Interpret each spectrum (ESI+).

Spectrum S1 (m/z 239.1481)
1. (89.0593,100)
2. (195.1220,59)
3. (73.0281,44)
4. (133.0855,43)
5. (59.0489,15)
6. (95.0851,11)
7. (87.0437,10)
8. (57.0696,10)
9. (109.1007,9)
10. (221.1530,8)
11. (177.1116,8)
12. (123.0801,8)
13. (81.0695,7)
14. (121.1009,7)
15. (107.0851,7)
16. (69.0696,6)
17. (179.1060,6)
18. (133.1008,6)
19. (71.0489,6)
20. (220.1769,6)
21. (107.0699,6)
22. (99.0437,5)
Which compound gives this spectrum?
[M+H]+ of C10H22O6; a weak lead is pentaethylene glycol, OCCOCCOCCOCCOCCO or something close to it. RT = 2021 s.
Candidates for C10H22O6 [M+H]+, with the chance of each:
pentaethylene glycol, OCCOCCOCCOCCOCCO: 42%
none of these: 58%
Peak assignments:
m/z 57.0696 C4H9+
m/z 59.0489 C3H7O+
m/z 69.0696 C5H9+
m/z 71.0489 C4H7O+
m/z 73.0281 C3H5O2+
m/z 81.0695 C6H9+
m/z 87.0437 C4H7O2+
m/z 89.0593 C4H9O2+
m/z 95.0851 C7H11+
m/z 99.0437 C5H7O2+
m/z 107.0699 C4H11O3+
m/z 107.0851 C8H11+
m/z 109.1007 C8H13+
m/z 121.1009 C9H13+
m/z 123.0801 C8H11O+
m/z 133.0855 C6H13O3+
m/z 177.1116 C8H17O4+ (loss of C2H6O2)
m/z 195.1220 C8H19O5+ (loss of C2H4O)

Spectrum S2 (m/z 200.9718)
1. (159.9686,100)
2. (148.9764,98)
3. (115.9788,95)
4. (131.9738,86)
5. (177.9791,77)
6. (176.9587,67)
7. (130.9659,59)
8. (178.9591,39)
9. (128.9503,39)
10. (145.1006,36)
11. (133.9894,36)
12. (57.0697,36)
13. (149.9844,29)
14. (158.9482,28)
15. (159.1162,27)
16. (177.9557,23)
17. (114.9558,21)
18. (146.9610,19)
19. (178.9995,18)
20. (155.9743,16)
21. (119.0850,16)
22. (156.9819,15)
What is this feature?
Likely inorganic or metal-containing ion. RT = 2021 s

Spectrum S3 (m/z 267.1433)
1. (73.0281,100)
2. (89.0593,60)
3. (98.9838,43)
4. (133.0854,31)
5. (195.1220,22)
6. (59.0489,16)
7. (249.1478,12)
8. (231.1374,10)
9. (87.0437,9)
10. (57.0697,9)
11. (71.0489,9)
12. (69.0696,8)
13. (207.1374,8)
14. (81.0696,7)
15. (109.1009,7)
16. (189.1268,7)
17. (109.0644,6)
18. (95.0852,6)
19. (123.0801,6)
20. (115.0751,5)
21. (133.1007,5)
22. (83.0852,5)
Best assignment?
C11H23O7+; most likely C11H22O7 as [M+H]+. No structure assigned. RT = 2021 s.
Peak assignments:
m/z 57.0697 C4H9+
m/z 59.0489 C3H7O+
m/z 69.0696 C5H9+
m/z 71.0489 C4H7O+
m/z 73.0281 C3H5O2+
m/z 81.0696 C6H9+
m/z 83.0852 C6H11+
m/z 87.0437 C4H7O2+
m/z 89.0593 C4H9O2+
m/z 95.0852 C7H11+
m/z 109.0644 C7H9O+
m/z 109.1009 C8H13+
m/z 115.0751 C6H11O2+
m/z 123.0801 C8H11O+
m/z 133.0854 C6H13O3+
m/z 133.1007 C10H13+
m/z 195.1220 C8H19O5+ (loss of C3H4O2)

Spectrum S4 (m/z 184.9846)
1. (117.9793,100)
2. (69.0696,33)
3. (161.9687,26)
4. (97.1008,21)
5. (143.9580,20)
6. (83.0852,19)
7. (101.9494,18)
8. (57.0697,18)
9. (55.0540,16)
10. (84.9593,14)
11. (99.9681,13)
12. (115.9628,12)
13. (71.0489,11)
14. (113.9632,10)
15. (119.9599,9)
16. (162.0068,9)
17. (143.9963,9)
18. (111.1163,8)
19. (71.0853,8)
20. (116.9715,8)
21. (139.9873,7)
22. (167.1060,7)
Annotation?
Likely inorganic or metal-containing ion. This scan alone may not settle the call. RT = 2021 s

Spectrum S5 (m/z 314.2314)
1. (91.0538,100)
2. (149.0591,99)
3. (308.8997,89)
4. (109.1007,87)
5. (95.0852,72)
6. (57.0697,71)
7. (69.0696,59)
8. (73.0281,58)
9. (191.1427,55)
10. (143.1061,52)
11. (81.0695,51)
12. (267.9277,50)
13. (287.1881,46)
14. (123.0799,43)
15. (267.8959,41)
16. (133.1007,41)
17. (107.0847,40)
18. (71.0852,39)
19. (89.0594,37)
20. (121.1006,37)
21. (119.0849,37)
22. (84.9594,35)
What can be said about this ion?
C17H32NO4+; most likely C17H28O4 as [M+NH4]+. No structure assigned. RT = 2022 s.
Peak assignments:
m/z 57.0697 C4H9+
m/z 69.0696 C5H9+
m/z 71.0852 C5H11+
m/z 73.0281 C3H5O2+
m/z 81.0695 C6H9+
m/z 91.0538 C7H7+
m/z 95.0852 C7H11+
m/z 107.0847 C8H11+
m/z 109.1007 C8H13+
m/z 119.0849 C9H11+
m/z 121.1006 C9H13+
m/z 123.0799 C8H11O+
m/z 133.1007 C10H13+
m/z 143.1061 C8H15O2+
m/z 149.0591 C9H9O2+

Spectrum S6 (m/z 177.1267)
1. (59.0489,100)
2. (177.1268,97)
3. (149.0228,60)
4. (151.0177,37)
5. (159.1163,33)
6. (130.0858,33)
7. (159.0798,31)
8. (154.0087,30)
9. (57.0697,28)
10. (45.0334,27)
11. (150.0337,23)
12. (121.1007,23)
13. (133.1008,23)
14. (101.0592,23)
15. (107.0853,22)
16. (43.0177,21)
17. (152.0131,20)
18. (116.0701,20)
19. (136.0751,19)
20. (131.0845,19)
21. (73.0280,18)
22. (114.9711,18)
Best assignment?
C12H17O+; most likely C12H16O as [M+H]+. No structure assigned. RT = 2022 s

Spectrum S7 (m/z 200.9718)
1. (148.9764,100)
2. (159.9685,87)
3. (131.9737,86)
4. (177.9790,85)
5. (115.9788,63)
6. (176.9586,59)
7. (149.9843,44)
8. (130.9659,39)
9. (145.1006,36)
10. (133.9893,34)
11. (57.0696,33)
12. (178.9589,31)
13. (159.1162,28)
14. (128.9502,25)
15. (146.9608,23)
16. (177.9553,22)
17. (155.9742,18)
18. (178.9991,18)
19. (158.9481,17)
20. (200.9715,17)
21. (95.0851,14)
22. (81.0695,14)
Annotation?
Likely inorganic or metal-containing ion. RT = 2022 s

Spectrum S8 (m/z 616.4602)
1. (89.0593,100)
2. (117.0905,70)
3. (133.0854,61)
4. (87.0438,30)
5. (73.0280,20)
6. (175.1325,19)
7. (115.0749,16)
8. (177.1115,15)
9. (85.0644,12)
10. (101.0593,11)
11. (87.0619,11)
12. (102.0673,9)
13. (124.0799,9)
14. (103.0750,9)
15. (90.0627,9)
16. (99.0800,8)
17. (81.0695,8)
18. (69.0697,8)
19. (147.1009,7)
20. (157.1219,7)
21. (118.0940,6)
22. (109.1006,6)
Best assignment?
C30H66NO11+; most likely C30H62O11 as [M+NH4]+. No structure assigned. RT = 2022 s.
Peak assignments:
m/z 69.0697 C5H9+
m/z 73.0280 C3H5O2+
m/z 81.0695 C6H9+
m/z 85.0644 C5H9O+
m/z 87.0438 C4H7O2+
m/z 89.0593 C4H9O2+
m/z 99.0800 C6H11O+
m/z 101.0593 C5H9O2+
m/z 103.0750 C5H11O2+
m/z 109.1006 C8H13+
m/z 115.0749 C6H11O2+
m/z 117.0905 C6H13O2+
m/z 133.0854 C6H13O3+
m/z 147.1009 C7H15O3+
m/z 157.1219 C9H17O2+
m/z 175.1325 C9H19O3+
m/z 177.1115 C8H17O4+

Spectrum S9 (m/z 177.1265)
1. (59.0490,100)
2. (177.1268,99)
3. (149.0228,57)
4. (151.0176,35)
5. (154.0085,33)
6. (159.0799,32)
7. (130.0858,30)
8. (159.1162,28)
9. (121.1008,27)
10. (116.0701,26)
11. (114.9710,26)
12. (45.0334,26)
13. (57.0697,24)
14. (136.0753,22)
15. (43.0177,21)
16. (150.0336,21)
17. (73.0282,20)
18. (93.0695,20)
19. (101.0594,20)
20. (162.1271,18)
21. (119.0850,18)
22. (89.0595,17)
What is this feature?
C12H17O+; most likely C12H16O as [M+H]+. No structure assigned. RT = 2022 s

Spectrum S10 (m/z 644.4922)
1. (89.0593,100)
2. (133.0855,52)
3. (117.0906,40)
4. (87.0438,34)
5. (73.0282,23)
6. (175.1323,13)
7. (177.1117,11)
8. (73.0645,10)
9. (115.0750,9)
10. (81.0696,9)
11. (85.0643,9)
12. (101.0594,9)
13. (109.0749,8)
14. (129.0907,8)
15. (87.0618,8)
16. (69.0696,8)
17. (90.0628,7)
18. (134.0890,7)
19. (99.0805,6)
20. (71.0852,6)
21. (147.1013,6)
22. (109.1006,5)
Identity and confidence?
[M+NH4]+ of C32H66O11; a weak lead is CCCCCCCCCCCCOCCOCCOCCOCCOCCOCCOCCOCCOCCOCCO or something close to it. RT = 2022 s.
Candidates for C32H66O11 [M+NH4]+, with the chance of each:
CCCCCCCCCCCCOCCOCCOCCOCCOCCOCCOCCOCCOCCOCCO: 69%
none of these: 31%
Peak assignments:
m/z 69.0696 C5H9+
m/z 71.0852 C5H11+
m/z 73.0282 C3H5O2+
m/z 73.0645 C4H9O+
m/z 81.0696 C6H9+
m/z 85.0643 C5H9O+
m/z 87.0438 C4H7O2+
m/z 89.0593 C4H9O2+
m/z 99.0805 C6H11O+
m/z 101.0594 C5H9O2+
m/z 109.1006 C8H13+
m/z 115.0750 C6H11O2+
m/z 117.0906 C6H13O2+
m/z 129.0907 C7H13O2+
m/z 133.0855 C6H13O3+
m/z 147.1013 C7H15O3+
m/z 175.1323 C9H19O3+
m/z 177.1117 C8H17O4+

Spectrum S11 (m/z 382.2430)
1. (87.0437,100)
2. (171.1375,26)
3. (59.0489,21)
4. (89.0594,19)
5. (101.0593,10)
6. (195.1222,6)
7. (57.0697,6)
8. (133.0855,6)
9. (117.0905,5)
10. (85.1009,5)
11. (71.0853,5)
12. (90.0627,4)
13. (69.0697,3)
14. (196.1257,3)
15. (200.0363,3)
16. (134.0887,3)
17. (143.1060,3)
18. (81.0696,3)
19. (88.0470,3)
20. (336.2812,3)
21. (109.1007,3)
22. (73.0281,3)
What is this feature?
Fragments with one fitting formula: 171.1375 C10H19O2+, 133.0855 C6H13O3+, 117.0905 C6H13O2+, 101.0593 C5H9O2+, 89.0594 C4H9O2+, 87.0437 C4H7O2+, 59.0489 C3H7O+, 57.0697 C4H9+. RT = 2022 s

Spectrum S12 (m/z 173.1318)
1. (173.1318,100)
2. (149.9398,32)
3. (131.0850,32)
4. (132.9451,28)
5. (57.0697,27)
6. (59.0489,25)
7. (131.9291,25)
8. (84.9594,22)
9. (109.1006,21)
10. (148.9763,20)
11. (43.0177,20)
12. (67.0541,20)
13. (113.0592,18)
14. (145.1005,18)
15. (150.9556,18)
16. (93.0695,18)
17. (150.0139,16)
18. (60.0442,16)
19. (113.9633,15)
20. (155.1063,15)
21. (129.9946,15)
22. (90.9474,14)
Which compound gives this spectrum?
Best ion formula, uncertain: C13H17+. Another ion of the same compound would help confirm this. RT = 2022 s

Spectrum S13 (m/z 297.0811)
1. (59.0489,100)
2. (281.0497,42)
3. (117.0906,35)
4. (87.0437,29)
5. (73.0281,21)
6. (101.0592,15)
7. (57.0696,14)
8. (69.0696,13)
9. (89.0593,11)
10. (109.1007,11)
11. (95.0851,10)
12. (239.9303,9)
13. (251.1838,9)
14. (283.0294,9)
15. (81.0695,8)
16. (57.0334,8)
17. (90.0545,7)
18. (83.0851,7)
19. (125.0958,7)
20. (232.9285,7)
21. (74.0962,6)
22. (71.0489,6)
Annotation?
Fragments with one fitting formula: 101.0592 C5H9O2+, 95.0851 C7H11+, 90.0545 C3H8NO2+, 89.0593 C4H9O2+, 87.0437 C4H7O2+, 83.0851 C6H11+, 81.0695 C6H9+, 74.0962 C4H12N+, 73.0281 C3H5O2+, 71.0489 C4H7O+, 69.0696 C5H9+, 59.0489 C3H7O+, 57.0696 C4H9+, 57.0334 C3H5O+. RT = 2022 s

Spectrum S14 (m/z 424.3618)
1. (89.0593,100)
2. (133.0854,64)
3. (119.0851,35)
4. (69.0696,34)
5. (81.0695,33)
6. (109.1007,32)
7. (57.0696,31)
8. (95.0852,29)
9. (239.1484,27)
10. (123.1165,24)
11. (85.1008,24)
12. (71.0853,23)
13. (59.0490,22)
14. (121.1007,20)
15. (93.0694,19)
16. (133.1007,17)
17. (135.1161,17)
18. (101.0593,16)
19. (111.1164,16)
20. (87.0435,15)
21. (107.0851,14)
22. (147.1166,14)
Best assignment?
[M+NH4]+ of C22H46O6; probably Laureth-5, CCCCCCCCCCCCOCCOCCOCCOCCOCCO or a near isomer. RT = 2023 s.
Candidates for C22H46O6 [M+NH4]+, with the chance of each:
Laureth-5, CCCCCCCCCCCCOCCOCCOCCOCCOCCO: 26%
CCCCCCC(C)CCCCOCCOCCOCCOCCOCCO: 3%
CCCCCCCCC(C)CCOCCOCCOCCOCCOCCO: 3%
none of these: 68%
Peak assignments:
m/z 57.0696 C4H9+
m/z 59.0490 C3H7O+
m/z 69.0696 C5H9+
m/z 71.0853 C5H11+
m/z 81.0695 C6H9+
m/z 85.1008 C6H13+
m/z 87.0435 C4H7O2+
m/z 93.0694 C7H9+
m/z 95.0852 C7H11+
m/z 101.0593 C5H9O2+
m/z 107.0851 C8H11+
m/z 109.1007 C8H13+
m/z 111.1164 C8H15+
m/z 119.0851 C9H11+
m/z 121.1007 C9H13+
m/z 123.1165 C9H15+
m/z 133.1007 C10H13+
m/z 135.1161 C10H15+
m/z 147.1166 C11H15+
m/z 239.1484 C10H23O6+

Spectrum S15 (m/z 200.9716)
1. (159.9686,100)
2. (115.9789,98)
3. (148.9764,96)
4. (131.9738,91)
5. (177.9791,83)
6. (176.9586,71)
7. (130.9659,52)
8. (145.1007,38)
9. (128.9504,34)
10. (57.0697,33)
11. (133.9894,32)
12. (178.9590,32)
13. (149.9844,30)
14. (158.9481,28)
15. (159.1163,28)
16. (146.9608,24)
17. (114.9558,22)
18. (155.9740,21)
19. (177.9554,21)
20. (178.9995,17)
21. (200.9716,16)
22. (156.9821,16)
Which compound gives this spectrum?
Likely inorganic or metal-containing ion. RT = 2023 s

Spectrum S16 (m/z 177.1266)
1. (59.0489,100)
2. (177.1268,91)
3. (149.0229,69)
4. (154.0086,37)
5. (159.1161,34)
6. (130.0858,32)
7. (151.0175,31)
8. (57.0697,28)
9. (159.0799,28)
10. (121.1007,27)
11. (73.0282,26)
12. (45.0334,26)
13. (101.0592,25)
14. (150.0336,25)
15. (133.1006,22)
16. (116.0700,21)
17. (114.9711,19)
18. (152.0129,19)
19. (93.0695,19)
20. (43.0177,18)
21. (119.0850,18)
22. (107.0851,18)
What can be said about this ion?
C12H17O+; most likely C12H16O as [M+H]+. No structure assigned. RT = 2023 s

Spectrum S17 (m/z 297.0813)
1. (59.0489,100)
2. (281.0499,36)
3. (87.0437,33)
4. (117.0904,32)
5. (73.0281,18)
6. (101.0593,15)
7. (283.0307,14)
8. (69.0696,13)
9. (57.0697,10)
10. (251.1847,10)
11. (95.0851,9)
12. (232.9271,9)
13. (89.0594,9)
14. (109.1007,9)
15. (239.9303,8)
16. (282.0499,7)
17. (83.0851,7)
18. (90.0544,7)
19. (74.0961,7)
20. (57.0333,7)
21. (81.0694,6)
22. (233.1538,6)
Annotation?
Fragments with one fitting formula: 101.0593 C5H9O2+, 95.0851 C7H11+, 90.0544 C3H8NO2+, 89.0594 C4H9O2+, 87.0437 C4H7O2+, 83.0851 C6H11+, 81.0694 C6H9+, 74.0961 C4H12N+, 73.0281 C3H5O2+, 69.0696 C5H9+, 59.0489 C3H7O+, 57.0697 C4H9+, 57.0333 C3H5O+. RT = 2023 s

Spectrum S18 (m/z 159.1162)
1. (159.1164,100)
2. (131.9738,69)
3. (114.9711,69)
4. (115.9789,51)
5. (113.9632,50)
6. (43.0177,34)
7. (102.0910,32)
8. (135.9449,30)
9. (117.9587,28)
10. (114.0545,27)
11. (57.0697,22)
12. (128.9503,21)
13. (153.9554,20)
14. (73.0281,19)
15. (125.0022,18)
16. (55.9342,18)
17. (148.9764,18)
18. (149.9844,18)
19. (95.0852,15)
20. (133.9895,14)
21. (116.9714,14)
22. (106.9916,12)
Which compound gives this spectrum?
Ion formula C12H15+; adduct and structure open. Another ion of the same compound would help confirm this. RT = 2023 s

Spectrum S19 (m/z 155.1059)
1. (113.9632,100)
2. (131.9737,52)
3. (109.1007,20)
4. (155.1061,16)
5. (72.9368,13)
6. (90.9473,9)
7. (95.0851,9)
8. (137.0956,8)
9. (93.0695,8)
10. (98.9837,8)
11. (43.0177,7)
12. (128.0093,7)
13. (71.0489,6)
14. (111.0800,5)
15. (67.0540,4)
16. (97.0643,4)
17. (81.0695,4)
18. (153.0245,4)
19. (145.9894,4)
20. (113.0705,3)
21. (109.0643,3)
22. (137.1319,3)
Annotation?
C9H15O2+; most likely C9H14O2 as [M+H]+. No structure assigned. Some main peaks are unassigned, so the spectrum may be mixed. RT = 2024 s

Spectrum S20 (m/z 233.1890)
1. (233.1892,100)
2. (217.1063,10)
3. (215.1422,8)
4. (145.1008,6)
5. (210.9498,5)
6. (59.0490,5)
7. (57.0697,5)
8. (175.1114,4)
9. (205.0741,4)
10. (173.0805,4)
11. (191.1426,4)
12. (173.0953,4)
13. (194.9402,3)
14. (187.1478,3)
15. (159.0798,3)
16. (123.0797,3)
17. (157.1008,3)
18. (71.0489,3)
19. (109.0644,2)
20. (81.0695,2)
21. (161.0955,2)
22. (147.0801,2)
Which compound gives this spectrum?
Best ion formula, uncertain: C16H25O+. This scan alone may not settle the call. RT = 2024 s.
Peak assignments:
m/z 57.0697 C4H9+
m/z 59.0490 C3H7O+
m/z 71.0489 C4H7O+
m/z 81.0695 C6H9+
m/z 109.0644 C7H9O+
m/z 123.0797 C8H11O+
m/z 145.1008 C11H13+ (loss of C5H12O)
m/z 147.0801 C10H11O+ (loss of C6H14)
m/z 161.0955 C11H13O+ (loss of C5H12)
m/z 175.1114 C12H15O+ (loss of C4H10)
m/z 187.1478 C14H19+ (loss of C2H6O)
m/z 191.1426 C13H19O+ (loss of C3H6)
m/z 233.1892 C16H25O+ precursor

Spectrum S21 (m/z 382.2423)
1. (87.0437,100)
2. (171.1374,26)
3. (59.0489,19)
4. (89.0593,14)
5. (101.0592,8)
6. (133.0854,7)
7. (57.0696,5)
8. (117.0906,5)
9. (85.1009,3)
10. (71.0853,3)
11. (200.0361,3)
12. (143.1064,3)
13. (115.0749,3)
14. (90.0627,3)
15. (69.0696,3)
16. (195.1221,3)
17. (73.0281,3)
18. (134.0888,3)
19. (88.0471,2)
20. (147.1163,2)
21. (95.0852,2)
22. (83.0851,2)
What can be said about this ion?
Ranked ion formulas (unconfirmed): C17H36NO8+ (88% of fragment height). If right, neutral C17H32O8, [M+NH4]+. Under C17H36NO8+: fragments: 171.1374 C10H19O2+, 133.0854 C6H13O3+, 117.0906 C6H13O2+, 101.0592 C5H9O2+, 89.0593 C4H9O2+, 87.0437 C4H7O2+, 59.0489 C3H7O+, 57.0696 C4H9+. RT = 2024 s

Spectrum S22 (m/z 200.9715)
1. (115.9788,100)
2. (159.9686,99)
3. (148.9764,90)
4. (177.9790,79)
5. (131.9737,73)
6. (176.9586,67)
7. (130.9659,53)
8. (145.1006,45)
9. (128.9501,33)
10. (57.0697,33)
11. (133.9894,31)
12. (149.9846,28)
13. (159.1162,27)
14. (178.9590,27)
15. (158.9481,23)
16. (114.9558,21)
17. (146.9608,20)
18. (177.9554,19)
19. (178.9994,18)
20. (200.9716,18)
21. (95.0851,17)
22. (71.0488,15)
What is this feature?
Likely inorganic or metal-containing ion. RT = 2024 s

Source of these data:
Sample origin: Archangium primigenium
MS platform: Orbitrap Fusion
Method: Orbitrap Fusion
Dataset: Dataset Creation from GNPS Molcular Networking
